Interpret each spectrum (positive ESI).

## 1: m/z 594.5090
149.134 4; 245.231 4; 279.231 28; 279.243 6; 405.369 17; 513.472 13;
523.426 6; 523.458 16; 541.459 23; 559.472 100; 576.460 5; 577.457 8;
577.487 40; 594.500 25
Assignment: Mass differences fit NH3 to 577.487, H2O + NH3 to 559.472. C36H68NO5+; most likely C36H64O5 as [M+NH4]+. No structure assigned. tR 3.5 min.

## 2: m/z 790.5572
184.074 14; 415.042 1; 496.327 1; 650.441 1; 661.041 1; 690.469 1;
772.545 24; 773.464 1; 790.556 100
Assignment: Best ion formula, uncertain: C42H81NO10P+. Likely class: Glycerophospholipids. tR 3.5 min.

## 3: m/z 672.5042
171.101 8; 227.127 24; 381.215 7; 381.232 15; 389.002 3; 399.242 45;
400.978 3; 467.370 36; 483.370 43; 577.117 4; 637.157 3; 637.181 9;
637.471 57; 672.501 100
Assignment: Mass differences fit H2O + NH3 to 637.471. Best ion formula, uncertain: C37H70NO9+. tR 3.6 min.

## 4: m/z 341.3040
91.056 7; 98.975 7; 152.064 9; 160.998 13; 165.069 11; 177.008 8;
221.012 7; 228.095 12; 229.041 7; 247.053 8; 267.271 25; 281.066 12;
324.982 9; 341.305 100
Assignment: Best ion formula, uncertain: C21H41O3+. tR 3.6 min.

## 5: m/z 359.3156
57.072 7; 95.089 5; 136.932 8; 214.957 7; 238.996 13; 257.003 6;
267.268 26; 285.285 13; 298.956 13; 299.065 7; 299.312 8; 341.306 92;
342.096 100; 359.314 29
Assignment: Mass differences fit H2O to 341.306. Ion formula C21H43O4+; adduct and structure open. tR 3.6 min.

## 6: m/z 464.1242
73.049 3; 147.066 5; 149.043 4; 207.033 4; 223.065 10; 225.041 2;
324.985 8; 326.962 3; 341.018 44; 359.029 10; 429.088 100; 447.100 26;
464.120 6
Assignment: Likely siloxane background ion. tR 3.7 min.

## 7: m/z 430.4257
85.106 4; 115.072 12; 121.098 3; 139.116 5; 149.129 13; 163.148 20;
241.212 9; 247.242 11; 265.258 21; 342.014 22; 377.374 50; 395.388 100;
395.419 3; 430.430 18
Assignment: Best ion formula, uncertain: C26H56NO3+. A better scan would help confirm this. tR 3.7 min.

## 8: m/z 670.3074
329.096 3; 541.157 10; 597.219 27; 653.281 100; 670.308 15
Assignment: Mass differences fit NH3 to 653.281. Tentative formulas, best first: C32H48NO14+ 0.46. tR 3.8 min.

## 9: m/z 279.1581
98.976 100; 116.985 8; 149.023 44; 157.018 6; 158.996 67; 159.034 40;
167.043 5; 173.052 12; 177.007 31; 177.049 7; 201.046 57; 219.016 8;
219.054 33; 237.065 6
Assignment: Reads as calcium adduct ion (CaC10H27N2O4+). tR 3.8 min.

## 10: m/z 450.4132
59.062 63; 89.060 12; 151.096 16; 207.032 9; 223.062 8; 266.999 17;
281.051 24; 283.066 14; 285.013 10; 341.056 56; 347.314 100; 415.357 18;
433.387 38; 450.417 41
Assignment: Mass differences fit NH3 to 433.387. Small ions: 89.060 C4H9O2+. tR 3.8 min.

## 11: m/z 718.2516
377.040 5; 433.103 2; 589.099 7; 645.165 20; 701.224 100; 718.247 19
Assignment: Tentative formulas, best first: C29H45NNaO18+ 0.52. The first would be C29H45NO18 as [M+Na]+. tR 3.9 min.

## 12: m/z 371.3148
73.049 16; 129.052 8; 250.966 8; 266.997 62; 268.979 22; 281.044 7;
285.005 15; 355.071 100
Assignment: Best ion formula, uncertain: C22H43O4+. A better scan would help confirm this. Much of the strong signal is not assigned to this ion. tR 3.9 min.

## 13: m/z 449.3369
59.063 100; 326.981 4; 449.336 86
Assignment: Best ion formula, uncertain: C29H46NaO2+. This ion alone may not settle the call. Much of the strong signal is not assigned to this ion. tR 3.9 min.

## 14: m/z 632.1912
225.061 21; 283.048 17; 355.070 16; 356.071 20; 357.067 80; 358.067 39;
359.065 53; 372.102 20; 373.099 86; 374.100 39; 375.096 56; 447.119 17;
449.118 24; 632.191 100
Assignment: Tentative formulas, best first: C25H34N3O16+ 0.18. tR 3.9 min.

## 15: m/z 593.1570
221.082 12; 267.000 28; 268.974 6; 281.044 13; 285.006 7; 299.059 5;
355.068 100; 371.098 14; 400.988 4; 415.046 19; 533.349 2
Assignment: Likely siloxane background ion. tR 3.9 min.

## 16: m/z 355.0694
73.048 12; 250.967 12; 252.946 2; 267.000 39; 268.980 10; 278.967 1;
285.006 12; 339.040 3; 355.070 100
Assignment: Likely siloxane background ion. tR 4.0 min.

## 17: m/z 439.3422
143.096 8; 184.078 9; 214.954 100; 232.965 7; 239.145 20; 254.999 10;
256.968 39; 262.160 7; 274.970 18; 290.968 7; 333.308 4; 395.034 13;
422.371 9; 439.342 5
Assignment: Best ion formula, uncertain: C26H47O5+. This ion alone may not settle the call. tR 4.1 min.

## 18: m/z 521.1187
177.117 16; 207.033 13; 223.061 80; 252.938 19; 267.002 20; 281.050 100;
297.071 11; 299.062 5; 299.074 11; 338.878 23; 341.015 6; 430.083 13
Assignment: Likely siloxane background ion. A better scan would help confirm this. tR 4.1 min.

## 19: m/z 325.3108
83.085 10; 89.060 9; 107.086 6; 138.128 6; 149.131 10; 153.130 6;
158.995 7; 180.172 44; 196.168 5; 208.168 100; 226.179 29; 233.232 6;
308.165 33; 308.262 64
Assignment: Best ion formula, uncertain: C21H41O2+. This ion alone may not settle the call. tR 4.1 min.

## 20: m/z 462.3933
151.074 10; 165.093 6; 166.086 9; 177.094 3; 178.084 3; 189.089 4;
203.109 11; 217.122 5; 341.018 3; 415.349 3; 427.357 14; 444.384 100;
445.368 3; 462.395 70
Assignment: Mass differences fit H2O to 444.384, H2O + NH3 to 427.357. Best ion formula, uncertain: C29H52NO3+. tR 4.2 min.

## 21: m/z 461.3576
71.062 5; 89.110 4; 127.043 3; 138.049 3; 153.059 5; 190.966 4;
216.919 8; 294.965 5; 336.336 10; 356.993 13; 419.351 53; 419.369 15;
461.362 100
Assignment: Mass differences fit C2H2O to 419.351. Best ion formula, uncertain: C29H49O4+. A better scan would help confirm this. tR 4.2 min.

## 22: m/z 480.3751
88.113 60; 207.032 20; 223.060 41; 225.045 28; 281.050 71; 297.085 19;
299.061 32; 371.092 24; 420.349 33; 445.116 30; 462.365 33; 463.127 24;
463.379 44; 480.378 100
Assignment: Mass differences fit H2O to 462.365. Small ions: 88.113 C5H14N+. tR 4.3 min.

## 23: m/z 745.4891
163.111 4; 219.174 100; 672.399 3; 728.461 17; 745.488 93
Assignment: [M+NH4]+ of C44H61N3O6; best candidate, uncertain: CC(C)(C)c1cc(Cn2c(=O)n(Cc3cc(C(C)(C)C)c(O)c(C(C)(C)C)c3)c(=O)n(Cc3cc(C(C)(C)C)c(O)c(C(C)(C)C)c3)c2=O)ccc1O. Likely class: Benzene and substituted derivatives. tR 4.3 min.
Possible structures for C44H61N3O6 [M+NH4]+ (probability): CC(C)(C)c1cc(Cn2c(=O)n(Cc3cc(C(C)(C)C)c(O)c(C(C)(C)C)c3)c(=O)n(Cc3cc(C(C)(C)C)c(O)c(C(C)(C)C)c3)c2=O)ccc1O 0.67; other 0.33

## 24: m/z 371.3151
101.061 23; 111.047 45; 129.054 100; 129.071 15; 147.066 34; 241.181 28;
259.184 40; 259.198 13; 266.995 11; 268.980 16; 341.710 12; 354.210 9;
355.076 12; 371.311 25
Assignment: Best ion formula, uncertain: C22H43O4+. A better scan would help confirm this. tR 4.3 min.

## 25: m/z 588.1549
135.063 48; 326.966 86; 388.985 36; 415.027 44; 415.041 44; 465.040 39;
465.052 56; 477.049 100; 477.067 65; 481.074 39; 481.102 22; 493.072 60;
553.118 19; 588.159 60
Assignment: Mass differences fit H2O + NH3 to 553.118. Tentative formulas, best first: C32H25F3N3O3S+ 0.37. tR 4.3 min.

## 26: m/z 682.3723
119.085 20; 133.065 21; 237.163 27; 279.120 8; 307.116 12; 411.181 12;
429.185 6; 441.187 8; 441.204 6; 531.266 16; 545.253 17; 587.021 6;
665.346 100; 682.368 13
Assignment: Mass differences fit NH3 to 665.346. Small ions: 119.085 C9H11+. tR 4.3 min.

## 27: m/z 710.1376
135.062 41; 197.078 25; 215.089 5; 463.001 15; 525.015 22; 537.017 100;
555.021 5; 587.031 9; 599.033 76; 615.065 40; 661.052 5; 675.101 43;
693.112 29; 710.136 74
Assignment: Mass differences fit NH3 to 693.112, H2O + NH3 to 675.101. tR 4.3 min.

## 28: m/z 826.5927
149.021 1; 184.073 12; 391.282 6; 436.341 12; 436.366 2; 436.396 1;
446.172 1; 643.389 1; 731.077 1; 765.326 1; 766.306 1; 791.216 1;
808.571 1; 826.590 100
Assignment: C46H85NO9P+; most likely C46H84NO9P as [M+H]+. No structure assigned. tR 4.3 min.

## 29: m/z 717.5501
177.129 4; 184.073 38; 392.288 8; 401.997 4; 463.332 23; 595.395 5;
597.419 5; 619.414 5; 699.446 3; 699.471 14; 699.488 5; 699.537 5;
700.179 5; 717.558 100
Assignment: Best ion formula, uncertain: C39H78N2O7P+. tR 4.4 min.

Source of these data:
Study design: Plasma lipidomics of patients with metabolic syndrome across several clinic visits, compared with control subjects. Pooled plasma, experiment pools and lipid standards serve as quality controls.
Run type: pooled QC
Dataset: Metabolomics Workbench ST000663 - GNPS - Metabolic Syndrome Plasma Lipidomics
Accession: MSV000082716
